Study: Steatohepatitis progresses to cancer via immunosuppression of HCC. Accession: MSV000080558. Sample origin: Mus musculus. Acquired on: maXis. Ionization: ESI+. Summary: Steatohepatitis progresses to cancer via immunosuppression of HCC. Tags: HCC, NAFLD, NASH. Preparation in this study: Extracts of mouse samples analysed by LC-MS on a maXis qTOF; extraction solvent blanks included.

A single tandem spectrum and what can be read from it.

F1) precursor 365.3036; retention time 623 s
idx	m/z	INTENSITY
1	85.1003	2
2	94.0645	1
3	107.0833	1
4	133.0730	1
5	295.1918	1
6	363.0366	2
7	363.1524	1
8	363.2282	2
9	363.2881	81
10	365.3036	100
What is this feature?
The ion is C21H42NaO3+. Another ion of the same compound would help confirm this.
